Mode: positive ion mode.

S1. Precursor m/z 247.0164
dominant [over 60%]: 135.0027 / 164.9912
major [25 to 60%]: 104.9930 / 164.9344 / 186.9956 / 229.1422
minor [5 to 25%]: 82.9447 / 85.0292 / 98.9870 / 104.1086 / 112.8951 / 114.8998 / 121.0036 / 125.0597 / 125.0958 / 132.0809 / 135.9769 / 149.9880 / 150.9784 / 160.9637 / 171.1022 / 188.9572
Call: Precursor loses C2H4O2 to 186.9956. RT = 24 s

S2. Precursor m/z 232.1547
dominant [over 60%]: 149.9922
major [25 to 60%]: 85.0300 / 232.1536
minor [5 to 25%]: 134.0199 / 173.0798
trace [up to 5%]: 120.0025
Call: Composition C11H22NO4+; not identified further. This scan alone may not settle the call. Some main peaks are unassigned, so the spectrum may be mixed. RT = 23 s

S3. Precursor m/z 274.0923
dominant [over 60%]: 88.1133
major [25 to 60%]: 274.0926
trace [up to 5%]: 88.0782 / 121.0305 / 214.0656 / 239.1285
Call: Tentative composition C11H16NO7+. This ion alone may not settle the call. RT = 21 s

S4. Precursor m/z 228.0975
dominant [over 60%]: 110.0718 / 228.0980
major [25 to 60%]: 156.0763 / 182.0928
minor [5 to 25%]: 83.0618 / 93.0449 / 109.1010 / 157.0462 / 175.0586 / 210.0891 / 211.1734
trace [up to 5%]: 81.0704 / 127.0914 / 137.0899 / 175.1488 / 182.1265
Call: Likely 2-(1-carboxyethylamino)-3-(1H-imidazol-5-yl)propanoic acid, CC(NC(Cc1cnc[nH]1)C(=O)O)C(=O)O or a close isomer (C9H13N3O4, [M+H]+). Class: Carboxylic acids and derivatives. Estimated probability 0.76. RT = 20 s

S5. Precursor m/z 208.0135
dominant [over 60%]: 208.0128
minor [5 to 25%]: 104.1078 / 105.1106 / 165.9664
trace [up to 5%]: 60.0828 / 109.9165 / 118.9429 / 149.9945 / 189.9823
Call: Precursor loses C3H6 to 165.9664. RT = 24 s

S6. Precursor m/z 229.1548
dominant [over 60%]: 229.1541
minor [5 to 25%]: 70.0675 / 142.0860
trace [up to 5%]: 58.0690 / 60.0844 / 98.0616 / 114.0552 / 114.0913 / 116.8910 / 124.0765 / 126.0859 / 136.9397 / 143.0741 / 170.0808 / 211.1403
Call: Tentative composition C11H21N2O3+. The call may need more than this one scan. Estimated probability 0.84. RT = 23 s.
Structure candidates for C11H20N2O3 [M]+, most likely first: 49% Tmap, CC(C(=O)N1CCCC1C(=O)[O-])[N+](C)(C)C; 51% not listed

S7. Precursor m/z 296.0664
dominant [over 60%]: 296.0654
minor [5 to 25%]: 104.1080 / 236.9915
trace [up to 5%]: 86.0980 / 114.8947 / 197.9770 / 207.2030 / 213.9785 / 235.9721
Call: Formula candidates: C8H20KNO6P+ (57% of fragment height). Small ions: 104.1080 C5H14NO+. Often a marker: 104.1080 (choline); isomers are possible. RT = 24 s

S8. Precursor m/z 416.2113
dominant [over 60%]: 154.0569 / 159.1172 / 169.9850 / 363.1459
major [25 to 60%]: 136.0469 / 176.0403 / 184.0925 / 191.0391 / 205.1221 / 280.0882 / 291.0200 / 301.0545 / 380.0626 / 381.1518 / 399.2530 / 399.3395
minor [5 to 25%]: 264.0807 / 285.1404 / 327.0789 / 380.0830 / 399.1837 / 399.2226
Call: Precursor loses NH3 to 399.1837. Small ions: 159.1172 C12H15+. RT = 21 s

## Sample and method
Species: Homo sapiens
Sample metadata: method: positive mode; material: postmortem serum; clinical group: Sudden Infant Death Syndrome
Dataset: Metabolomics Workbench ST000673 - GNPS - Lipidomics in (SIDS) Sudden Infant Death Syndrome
